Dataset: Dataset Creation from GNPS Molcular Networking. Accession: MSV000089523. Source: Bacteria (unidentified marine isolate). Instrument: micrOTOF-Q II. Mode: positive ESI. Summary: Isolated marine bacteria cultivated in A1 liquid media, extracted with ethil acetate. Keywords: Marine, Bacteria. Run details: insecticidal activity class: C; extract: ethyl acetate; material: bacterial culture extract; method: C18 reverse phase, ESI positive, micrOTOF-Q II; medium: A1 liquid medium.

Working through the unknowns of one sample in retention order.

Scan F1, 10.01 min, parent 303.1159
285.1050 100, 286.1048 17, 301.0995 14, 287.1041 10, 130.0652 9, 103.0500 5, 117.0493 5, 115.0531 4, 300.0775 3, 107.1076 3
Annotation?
Low-mass fragments fit 130.0652 C9H8N+. Candidate ion formulas, none certain: C16H19N2O2S+ 0.12. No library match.

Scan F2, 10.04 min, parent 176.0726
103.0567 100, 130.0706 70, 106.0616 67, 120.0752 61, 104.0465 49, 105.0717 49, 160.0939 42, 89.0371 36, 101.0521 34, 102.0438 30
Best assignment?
Tentative composition C10H10NO2+. Some main peaks are unassigned, so the spectrum may be mixed.

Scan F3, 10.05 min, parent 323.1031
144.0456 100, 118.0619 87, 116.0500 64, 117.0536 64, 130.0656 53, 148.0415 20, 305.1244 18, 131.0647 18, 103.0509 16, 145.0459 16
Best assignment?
Low-mass fragments fit 130.0656 C9H8N+, 117.0536 C5H9O3+, 116.0500 C8H6N+. Commonly read as 130.0656 (indole methylene), though other structures fit. No formula scored well. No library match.

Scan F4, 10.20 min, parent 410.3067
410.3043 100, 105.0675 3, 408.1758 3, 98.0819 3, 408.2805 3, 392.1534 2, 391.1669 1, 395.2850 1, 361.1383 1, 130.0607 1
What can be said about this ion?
No formula scored well. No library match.

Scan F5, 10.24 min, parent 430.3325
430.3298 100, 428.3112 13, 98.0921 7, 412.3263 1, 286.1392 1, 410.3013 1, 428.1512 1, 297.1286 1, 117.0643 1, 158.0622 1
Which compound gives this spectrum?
Tentative composition C27H44NO3+. This scan alone may not settle the call.

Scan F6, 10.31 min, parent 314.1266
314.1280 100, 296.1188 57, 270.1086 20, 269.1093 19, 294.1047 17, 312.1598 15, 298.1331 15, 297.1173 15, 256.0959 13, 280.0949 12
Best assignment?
No formula scored well. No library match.

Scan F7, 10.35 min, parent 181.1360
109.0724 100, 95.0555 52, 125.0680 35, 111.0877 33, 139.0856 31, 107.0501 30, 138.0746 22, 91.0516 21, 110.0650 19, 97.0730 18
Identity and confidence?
Tentative composition C10H17N2O+. This scan alone may not settle the call. Some main peaks are unassigned, so the spectrum may be mixed.

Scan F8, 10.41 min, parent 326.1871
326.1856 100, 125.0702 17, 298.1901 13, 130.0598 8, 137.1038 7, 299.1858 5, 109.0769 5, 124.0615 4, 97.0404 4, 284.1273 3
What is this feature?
Tentative composition C19H24N3O2+. This scan alone may not settle the call. Confidence 0.84.
Annotated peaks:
m/z 97.0404 C4H5N2O+
m/z 125.0702 C6H9N2O+
m/z 130.0598 C4H8N3O2+ (C15H16 lost)
m/z 298.1901 C18H24N3O+ (CO lost)
m/z 326.1856 C19H24N3O2+ (precursor)

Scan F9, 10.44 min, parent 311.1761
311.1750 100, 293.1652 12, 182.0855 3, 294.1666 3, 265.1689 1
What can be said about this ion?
C19H23N2O2+; most likely C19H22N2O2 as [M+H]+. No structure assigned. This scan alone may not settle the call. Confidence 0.88.
Annotated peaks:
m/z 265.1689 C18H21N2+ (CH2O2 lost)
m/z 293.1652 C19H21N2O+ (H2O lost)
m/z 311.1750 C19H23N2O2+ (precursor)
Chance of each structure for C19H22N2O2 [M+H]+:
O=C(O)CCCCCCCc1nccc2c1[nH]c1ccccc12 (in silico) (0.15)
9-cyclopenta[f]indazol-3-ylnonanoic acid, O=C(O)CCCCCCCCC1=NN=c2cc3c(cc21)=CC=C3 (0.11)
other (0.74)

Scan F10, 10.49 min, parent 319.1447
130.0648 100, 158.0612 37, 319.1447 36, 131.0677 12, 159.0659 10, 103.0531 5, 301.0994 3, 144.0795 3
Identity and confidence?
Low-mass fragments fit 130.0648 C9H8N+. Commonly read as 130.0648 (indole methylene), though other structures fit. Candidate ion formulas, none certain: C12H23N4O4S+ 0.08. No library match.

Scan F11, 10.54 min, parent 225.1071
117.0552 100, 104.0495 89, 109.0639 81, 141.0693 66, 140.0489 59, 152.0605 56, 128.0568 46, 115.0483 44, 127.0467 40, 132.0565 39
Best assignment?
Low-mass fragments fit 104.0495 C7H6N+. No formula scored well. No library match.

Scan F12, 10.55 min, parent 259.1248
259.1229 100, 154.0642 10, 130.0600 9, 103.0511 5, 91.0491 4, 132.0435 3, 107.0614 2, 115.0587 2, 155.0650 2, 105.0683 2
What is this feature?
No formula scored well. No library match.

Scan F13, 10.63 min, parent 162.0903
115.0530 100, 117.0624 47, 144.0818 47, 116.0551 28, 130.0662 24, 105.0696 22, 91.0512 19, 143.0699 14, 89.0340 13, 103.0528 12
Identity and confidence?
Tentative composition C10H12NO+.

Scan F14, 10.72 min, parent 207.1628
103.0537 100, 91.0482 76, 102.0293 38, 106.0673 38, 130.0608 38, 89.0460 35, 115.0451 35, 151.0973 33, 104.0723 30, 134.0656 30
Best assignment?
No formula scored well. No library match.

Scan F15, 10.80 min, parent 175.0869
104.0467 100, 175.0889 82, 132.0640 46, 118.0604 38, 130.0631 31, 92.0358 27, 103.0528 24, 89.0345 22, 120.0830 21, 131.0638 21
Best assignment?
Mass differences fit CH3NO to 130.0631. No formula scored well. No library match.
